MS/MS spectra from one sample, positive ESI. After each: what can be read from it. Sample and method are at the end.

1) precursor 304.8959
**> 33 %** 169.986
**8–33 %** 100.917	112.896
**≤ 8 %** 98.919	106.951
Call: Likely inorganic or metal-containing ion. (p = 0.80). Retention time: 36 s.

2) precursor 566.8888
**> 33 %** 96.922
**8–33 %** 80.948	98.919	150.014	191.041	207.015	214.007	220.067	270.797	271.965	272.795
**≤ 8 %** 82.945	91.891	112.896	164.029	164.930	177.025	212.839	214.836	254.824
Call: Likely inorganic or metal-containing ion. (p = 0.80). Retention time: 37 s.

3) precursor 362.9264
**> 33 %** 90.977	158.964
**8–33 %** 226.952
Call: Likely salt cluster ion: C5H5O10Na6+. (p = 0.94). Retention time: 37 s.

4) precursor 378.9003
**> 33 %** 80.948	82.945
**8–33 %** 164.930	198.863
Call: Likely inorganic or metal-containing ion. (p = 0.80). Retention time: 38 s.

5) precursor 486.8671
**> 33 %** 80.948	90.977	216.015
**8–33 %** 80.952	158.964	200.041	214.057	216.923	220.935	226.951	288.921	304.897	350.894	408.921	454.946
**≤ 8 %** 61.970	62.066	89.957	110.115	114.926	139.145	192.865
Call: Likely inorganic or metal-containing ion. (p = 0.80). Retention time: 36 s.

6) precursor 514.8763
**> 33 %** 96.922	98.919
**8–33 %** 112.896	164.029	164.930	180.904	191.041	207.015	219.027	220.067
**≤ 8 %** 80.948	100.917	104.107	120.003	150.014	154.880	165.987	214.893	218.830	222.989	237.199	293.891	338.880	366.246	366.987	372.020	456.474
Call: Likely inorganic or metal-containing ion. (p = 0.80). Retention time: 37 s.

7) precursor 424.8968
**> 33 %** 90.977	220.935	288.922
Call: Likely inorganic or metal-containing ion. A better scan would help confirm this. (p = 0.78). Retention time: 36 s.

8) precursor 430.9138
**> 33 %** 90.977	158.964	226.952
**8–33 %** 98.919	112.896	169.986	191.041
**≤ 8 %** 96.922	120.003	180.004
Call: Likely salt cluster ion: C6H6O12Na7+. (p = 0.84). Retention time: 37 s.

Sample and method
Sample origin: Rattus norvegicus
MS platform: Q Exactive
Sample: sex: male; time: baseline
Data set: Nicotine Feeding Response Metabolomics
Keywords: nicotine, untargetted metabolomics
Accession: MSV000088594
